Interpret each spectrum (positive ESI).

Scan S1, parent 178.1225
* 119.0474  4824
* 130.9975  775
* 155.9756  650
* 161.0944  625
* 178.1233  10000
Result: Ion formula probably C11H16NO+. Retention 296 s.

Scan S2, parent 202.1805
* 85.1008  280 (C6H13+)
* 115.9897  205
* 139.0699  196
* 156.1749  414 (C10H22N+)
* 174.1853  3333 (C10H24NO+)
* 175.1900  654
* 179.1165  182
* 184.1688  961 (C11H22NO+)
* 185.1674  245
* 197.2240  156
* 202.1803  10000 (C11H24NO2+ precursor)
Result: C11H24NO2+; most likely C11H23NO2 as [M+H]+. No structure assigned. This scan alone may not settle the call. (p = 0.90). Retention 270 s.

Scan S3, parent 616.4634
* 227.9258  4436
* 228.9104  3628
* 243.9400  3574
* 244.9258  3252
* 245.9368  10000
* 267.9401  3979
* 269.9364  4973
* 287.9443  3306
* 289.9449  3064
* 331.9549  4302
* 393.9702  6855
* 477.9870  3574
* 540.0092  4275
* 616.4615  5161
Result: Ion formula probably C30H66NO11+. This scan alone may not settle the call. Much of the strong signal is not assigned to this ion. Retention 305 s.

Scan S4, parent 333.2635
* 95.0870  630
* 109.0991  1027
* 113.0951  957
* 121.0986  1167
* 127.1129  1331 (C8H15O+)
* 135.1191  852
* 153.1240  560
* 163.1473  537 (C12H19+)
* 169.1183  770
* 187.1353  1027
* 201.1443  828
* 279.2318  10000 (C18H31O2+)
* 280.2311  1692
* 297.2402  2076
Result: Composition C18H37O5+; not identified further. This scan alone may not settle the call. (p = 0.93). Retention 293 s.
Possible structures for C18H36O5 [M+H]+ (probability): Isophloionolic acid, O=C(O)CCCCCCCC(O)C(O)CCCCCCCCO (11%); 9,10,13-trihydroxystearic acid, CCCCCC(O)CCC(O)C(O)CCCCCCCC(=O)O (5%); 9,10,12-trihydroxyoctadecanoic acid, CCCCCCC(O)CC(O)C(O)CCCCCCCC(=O)O (3%); not listed (81%)

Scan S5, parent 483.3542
* 89.0593  1194 (C4H9O2+ from *COC(C)CO)
* 117.0909  10000 (C6H13O2+)
* 133.0873  1582
* 135.1277  1433
* 175.1328  6387 (C9H19O3+)
* 186.2232  955
* 224.9562  985
* 233.1747  1613 (C12H25O4+)
* 255.7908  1045
* 384.1419  1015
* 421.7198  1194
* 465.6766  985
* 466.2976  1075
* 483.3471  2358
Result: Likely PPG (8), CC(O)COC(C)COC(C)COC(C)COC(C)COC(C)COC(C)COC(C)CO (C24H50O9, [M+H]+). Class: Organooxygen compounds. (p = 0.83). Retention 272 s.
Possible structures for C24H50O9 [M+H]+ (probability): PPG (8), CC(O)COC(C)COC(C)COC(C)COC(C)COC(C)COC(C)COC(C)CO (83%); CC(O)COC(C)COC(C)COC(C)COCC(C)OCC(C)OCC(C)OCC(C)O (4%); not listed (13%)

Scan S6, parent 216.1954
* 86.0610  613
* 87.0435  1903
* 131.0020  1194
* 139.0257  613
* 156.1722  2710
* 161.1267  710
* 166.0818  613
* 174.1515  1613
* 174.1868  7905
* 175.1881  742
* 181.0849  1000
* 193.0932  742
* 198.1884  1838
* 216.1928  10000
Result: Low-mass fragments fit 87.0435 C4H7O2+, 86.0610 C4H8NO+. Retention 278 s.

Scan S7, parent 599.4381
* 117.0904  10000 (C6H13O2+)
* 118.0917  1481
* 175.1329  9521 (C9H19O3+)
* 176.1301  1093
* 177.1366  1025
* 233.1749  5283 (C12H25O4+)
* 291.2179  2778 (C15H31O5+)
* 293.2202  956
* 299.1673  1071
* 349.1792  1594
* 349.2462  1959
* 407.3029  1367 (C21H43O7+)
* 597.3341  3052
* 599.4330  4009 (C30H63O11+ precursor)
Result: Tentatively PPG (10), CC(O)COC(C)COC(C)COC(C)COC(C)COC(C)COC(C)COC(C)COC(C)COC(C)CO (C30H62O11, [M+H]+). Class: Organooxygen compounds. (p = 0.52). Retention 308 s.
Possible structures for C30H62O11 [M+H]+ (probability): PPG (10), CC(O)COC(C)COC(C)COC(C)COC(C)COC(C)COC(C)COC(C)COC(C)COC(C)CO (52%); CC(O)COC(C)COC(C)COC(C)COC(C)COCC(C)OCC(C)OCC(C)OCC(C)OCC(C)O (18%); not listed (30%)

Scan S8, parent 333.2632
* 109.1005  561 (C8H13+)
* 113.0954  1317 (C7H13O+)
* 127.1112  536 (C8H15O+)
* 135.1182  691
* 149.1299  569
* 153.1295  569
* 169.1249  699
* 187.1293  951
* 201.1485  1227 (C11H21O3+)
* 202.1501  781
* 203.1333  651
* 279.2307  10000 (C18H31O2+)
* 280.2372  1350
* 297.2393  1764
Result: Composition C18H37O5+; not identified further. This scan alone may not settle the call. (p = 0.93). Retention 294 s.
Possible structures for C18H36O5 [M+H]+ (probability): Isophloionolic acid, O=C(O)CCCCCCCC(O)C(O)CCCCCCCCO (11%); 9,10,13-trihydroxystearic acid, CCCCCC(O)CCC(O)C(O)CCCCCCCC(=O)O (5%); 9,10,12-trihydroxyoctadecanoic acid, CCCCCCC(O)CC(O)C(O)CCCCCCCC(=O)O (3%); not listed (81%)

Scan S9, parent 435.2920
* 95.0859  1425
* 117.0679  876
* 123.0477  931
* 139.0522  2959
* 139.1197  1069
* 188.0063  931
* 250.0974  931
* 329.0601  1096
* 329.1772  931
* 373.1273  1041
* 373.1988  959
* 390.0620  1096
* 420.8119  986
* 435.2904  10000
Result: Low-mass fragments fit 95.0859 C7H11+. Retention 302 s.

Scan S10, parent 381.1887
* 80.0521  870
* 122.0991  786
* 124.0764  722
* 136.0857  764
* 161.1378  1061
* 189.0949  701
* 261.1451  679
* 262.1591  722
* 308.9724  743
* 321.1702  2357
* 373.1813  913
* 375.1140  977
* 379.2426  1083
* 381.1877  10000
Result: Ion formula probably C18H30NaO7+. This scan alone may not settle the call. Retention 289 s.

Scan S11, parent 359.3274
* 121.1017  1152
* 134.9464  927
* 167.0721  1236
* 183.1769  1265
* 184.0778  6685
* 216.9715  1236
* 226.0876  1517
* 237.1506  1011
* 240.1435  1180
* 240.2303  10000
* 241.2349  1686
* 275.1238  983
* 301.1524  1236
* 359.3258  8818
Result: Composition C20H43N2O3+; not identified further. This scan alone may not settle the call. Retention 285 s.

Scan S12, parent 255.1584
* 95.0863  748 (C7H11+)
* 109.1001  652
* 113.0298  806
* 139.0758  672 (C8H11O2+)
* 139.1131  652
* 149.1343  729
* 149.9312  614
* 151.1497  941
* 167.1399  614
* 195.1388  10000 (C12H19O2+)
* 196.1394  691
* 210.2232  729
* 253.2525  634
* 255.1587  3972 (C14H23O4+ precursor)
Result: Ion formula probably C14H23O4+. (p = 0.59). Retention 277 s.

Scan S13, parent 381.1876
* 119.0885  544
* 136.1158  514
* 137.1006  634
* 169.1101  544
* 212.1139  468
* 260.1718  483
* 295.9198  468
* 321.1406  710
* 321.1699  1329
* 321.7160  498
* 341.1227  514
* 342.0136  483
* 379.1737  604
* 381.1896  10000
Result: Ion formula probably C18H30NaO7+. This scan alone may not settle the call. Retention 289 s.

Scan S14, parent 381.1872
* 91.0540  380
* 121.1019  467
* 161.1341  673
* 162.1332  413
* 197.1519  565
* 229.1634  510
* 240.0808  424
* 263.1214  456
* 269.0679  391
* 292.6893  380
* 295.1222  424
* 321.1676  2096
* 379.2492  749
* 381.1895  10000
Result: Losses from the precursor: C2H4O2 to 321.1676. Low-mass fragments fit 121.1019 C9H13+, 91.0540 C7H7+. Commonly read as 91.0540 (benzyl or tropylium), though other structures fit. Retention 288 s.

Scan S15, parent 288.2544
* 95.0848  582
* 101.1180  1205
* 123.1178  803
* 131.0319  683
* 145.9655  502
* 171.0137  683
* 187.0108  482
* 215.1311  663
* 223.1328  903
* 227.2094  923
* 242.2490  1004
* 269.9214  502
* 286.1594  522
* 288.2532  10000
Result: Composition C16H34NO3+; not identified further. This scan alone may not settle the call. Retention 292 s.

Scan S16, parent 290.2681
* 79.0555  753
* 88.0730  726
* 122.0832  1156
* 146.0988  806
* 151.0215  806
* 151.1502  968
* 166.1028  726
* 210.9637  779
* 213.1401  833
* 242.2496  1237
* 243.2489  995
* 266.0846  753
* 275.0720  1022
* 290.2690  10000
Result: Ion formula probably C16H36NO3+. This scan alone may not settle the call. Retention 304 s.

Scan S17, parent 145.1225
* 83.0492  630 (C5H7O+)
* 85.0420  612
* 89.0598  5640
* 90.0654  649
* 100.0753  432
* 103.0728  901
* 104.0427  1279
* 109.1033  919
* 116.9948  414
* 122.0187  937
* 145.1223  10000 (C8H17O2+ precursor)
Result: C8H17O2+; most likely C8H16O2 as [M+H]+. No structure assigned. This scan alone may not settle the call. (p = 0.91). Retention 287 s.
Possible structures for C8H16O2 [M+H]+ (probability): octanoate, CCCCCCCC(=O)O (21%); 6-Methylheptanoic acid, CC(C)CCCCC(=O)O (5%); Methyl heptanoate, CCCCCCC(=O)OC (4%); not listed (70%)

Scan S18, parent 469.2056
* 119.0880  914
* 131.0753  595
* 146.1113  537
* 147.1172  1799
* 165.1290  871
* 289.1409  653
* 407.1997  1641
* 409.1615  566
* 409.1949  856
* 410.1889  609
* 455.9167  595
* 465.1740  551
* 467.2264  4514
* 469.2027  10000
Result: Ion formula probably C21H34NaO10+. This scan alone may not settle the call. Retention 301 s.

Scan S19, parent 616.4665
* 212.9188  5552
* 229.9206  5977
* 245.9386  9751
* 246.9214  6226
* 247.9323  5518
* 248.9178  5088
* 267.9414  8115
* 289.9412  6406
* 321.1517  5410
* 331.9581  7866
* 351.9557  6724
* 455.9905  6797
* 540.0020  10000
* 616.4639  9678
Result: Ion formula probably C30H66NO11+. This scan alone may not settle the call. Much of the strong signal is not assigned to this ion. Retention 307 s.

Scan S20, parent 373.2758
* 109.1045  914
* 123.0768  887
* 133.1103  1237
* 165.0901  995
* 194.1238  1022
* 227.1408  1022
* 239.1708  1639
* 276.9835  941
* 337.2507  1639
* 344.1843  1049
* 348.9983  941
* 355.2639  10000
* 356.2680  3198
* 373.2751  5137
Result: Composition C24H37O3+; not identified further. This scan alone may not settle the call. Retention 288 s.

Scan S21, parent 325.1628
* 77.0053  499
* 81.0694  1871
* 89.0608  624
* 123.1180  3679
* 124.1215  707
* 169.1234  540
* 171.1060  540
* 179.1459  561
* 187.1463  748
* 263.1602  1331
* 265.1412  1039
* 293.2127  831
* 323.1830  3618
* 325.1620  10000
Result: Ion formula probably C15H26NaO6+. Retention 307 s.

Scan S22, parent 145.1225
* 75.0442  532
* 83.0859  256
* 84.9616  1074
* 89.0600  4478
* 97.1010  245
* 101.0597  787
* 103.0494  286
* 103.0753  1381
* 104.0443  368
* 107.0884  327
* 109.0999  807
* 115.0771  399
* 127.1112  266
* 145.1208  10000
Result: Losses from the precursor: C3H6 to 103.0753, C4H8 to 89.0600. Tentative formulas, best first: C8H17O2+ 0.86. Top candidate: [M+H]+ of C8H16O2. Assuming C8H17O2+: peaks explained: 127.1112 C8H15O+, 103.0753 C5H11O2+, 101.0597 C5H9O2+, 97.1010 C7H13+, 83.0859 C6H11+, 75.0442 C3H7O2+. Retention 285 s.

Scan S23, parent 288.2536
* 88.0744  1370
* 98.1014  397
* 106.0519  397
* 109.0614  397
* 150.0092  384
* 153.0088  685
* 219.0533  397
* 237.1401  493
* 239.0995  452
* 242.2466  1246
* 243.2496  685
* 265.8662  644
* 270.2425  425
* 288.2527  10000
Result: C16H34NO3+; most likely C16H33NO3 as [M+H]+. No structure assigned. Retention 294 s.

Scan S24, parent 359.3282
* 86.0947  495
* 95.0841  677
* 120.1021  538 (C5H14NO2+)
* 121.1016  806 (C9H13+)
* 129.1011  914
* 145.0529  527
* 161.1366  409
* 167.0749  495
* 184.0779  2021
* 240.2319  10000 (C15H30NO+)
* 241.2390  1818
* 340.2357  452
* 359.3252  5181 (C20H43N2O3+ precursor)
Result: Tentatively CCCCCCCCCCCC(=O)NCCC[N+](C)(C)CC(O)CO or a related isomer (C20H43N2O3, [M]+). This scan alone may not settle the call. (p = 0.59). Retention 286 s.
Possible structures for C20H43N2O3 [M]+ (probability): CCCCCCCCCCCC(=O)NCCC[N+](C)(C)CC(O)CO (59%); not listed (41%)

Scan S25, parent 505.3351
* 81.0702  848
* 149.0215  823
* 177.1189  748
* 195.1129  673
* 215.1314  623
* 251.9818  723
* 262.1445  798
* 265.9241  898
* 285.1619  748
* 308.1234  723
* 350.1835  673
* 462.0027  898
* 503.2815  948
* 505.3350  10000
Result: Ion formula probably C26H49O9+. This scan alone may not settle the call. Retention 269 s.

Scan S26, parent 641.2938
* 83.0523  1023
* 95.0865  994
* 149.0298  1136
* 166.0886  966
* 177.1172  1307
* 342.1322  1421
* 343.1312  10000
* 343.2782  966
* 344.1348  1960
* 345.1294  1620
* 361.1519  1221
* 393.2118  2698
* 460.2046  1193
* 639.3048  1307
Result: Low-mass fragments fit 95.0865 C7H11+. Retention 307 s.

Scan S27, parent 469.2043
* 105.0694  369 (C8H9+)
* 119.0842  377
* 132.0883  325
* 147.1172  2578 (C11H15+)
* 229.1215  281
* 289.1384  369
* 349.1639  384
* 372.1200  295
* 409.1822  1862 (C19H30NaO8+)
* 410.1826  598
* 424.1234  281
* 447.1680  436
* 467.2178  1219
* 469.2038  10000 (C21H34NaO10+ precursor)
Result: Ion formula probably C21H34NaO10+. (p = 0.50). Retention 300 s.

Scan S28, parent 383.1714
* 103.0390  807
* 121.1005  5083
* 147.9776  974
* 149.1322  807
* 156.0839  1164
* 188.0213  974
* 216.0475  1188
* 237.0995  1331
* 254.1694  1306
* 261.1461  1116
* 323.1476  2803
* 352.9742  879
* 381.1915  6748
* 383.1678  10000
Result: Ion formula probably C19H27O8+. This spectrum alone may not be enough to confirm it. Retention 286 s.

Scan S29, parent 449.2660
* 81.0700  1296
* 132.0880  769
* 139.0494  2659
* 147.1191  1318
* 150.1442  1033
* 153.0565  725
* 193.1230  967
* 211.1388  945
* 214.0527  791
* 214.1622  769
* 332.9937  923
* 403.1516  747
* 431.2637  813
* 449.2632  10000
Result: Low-mass fragments fit 81.0700 C6H9+. Retention 283 s.

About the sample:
Source: Homo sapiens
Acquired on: maXis
Study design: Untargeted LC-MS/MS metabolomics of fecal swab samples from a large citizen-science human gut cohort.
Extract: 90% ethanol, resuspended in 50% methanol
Clinical group: unhealthy (not otherwise specified)
Material: feces
Data set: AmericanGut3K dataset
Keywords: Fecal
